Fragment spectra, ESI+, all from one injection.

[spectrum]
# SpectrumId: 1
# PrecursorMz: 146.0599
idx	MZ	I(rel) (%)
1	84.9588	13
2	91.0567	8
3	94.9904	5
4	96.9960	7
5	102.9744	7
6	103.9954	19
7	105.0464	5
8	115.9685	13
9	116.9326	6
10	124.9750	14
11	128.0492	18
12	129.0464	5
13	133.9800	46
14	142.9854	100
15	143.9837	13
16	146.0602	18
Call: Tentative composition C9H8NO+. Some main peaks are unassigned, so the spectrum may be mixed. Elutes at 2.1 min.

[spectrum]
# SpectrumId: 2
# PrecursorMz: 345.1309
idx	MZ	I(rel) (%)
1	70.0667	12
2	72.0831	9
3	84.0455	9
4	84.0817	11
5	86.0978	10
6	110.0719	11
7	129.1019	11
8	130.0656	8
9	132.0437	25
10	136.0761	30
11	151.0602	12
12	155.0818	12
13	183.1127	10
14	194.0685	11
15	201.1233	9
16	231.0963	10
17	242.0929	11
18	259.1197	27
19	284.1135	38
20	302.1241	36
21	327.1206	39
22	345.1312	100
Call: Mass differences fit H2O to 327.1206. By mass alone: 155.0818 C7H11N2O2+, 151.0602 C5H11O5+, 136.0761 C8H10NO+, 130.0656 C9H8N+, 129.1019 C6H13N2O+. Formula candidates: C15H17N6O4+, score 0.09. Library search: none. Elutes at 2.9 min.

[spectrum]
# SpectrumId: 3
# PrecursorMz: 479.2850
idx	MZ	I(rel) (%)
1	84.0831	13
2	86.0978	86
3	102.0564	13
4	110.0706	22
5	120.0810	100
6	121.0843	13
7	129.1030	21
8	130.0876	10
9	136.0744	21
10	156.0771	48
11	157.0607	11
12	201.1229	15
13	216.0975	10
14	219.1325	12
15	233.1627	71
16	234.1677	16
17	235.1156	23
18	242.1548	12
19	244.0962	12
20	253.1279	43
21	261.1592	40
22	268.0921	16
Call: Tentative composition C24H39N4O6+. Estimated probability 0.66. Elutes at 3.8 min.
Peak assignments: 110.0706: C5H8N3+; 120.0810: C8H10N+; 129.1030: C6H13N2O+; 136.0744: C6H8N4+•; 156.0771: C6H10N3O2+; 157.0607: C6H9N2O3+; 201.1229: C9H17N2O3+; 216.0975: C8H14N3O4+; 242.1548: C16H20NO+; 244.0962: C14H14NO3+; 261.1592: C15H21N2O2+; 268.0921: C11H14N3O5+

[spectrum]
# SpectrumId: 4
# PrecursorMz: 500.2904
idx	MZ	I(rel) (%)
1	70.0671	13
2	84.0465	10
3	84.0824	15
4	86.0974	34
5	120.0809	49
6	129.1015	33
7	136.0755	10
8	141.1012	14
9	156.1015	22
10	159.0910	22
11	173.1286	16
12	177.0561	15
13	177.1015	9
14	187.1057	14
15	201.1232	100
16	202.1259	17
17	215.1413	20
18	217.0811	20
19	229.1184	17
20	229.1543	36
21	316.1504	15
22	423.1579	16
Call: By mass alone: 173.1286 C8H17N2O2+, 156.1015 C8H14NO2+, 136.0755 C8H10NO+, 120.0809 C8H10N+. No formula scored well. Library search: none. Elutes at 3.9 min.

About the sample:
Organism or sample type: Mus musculus
MS platform: maXis
Preparation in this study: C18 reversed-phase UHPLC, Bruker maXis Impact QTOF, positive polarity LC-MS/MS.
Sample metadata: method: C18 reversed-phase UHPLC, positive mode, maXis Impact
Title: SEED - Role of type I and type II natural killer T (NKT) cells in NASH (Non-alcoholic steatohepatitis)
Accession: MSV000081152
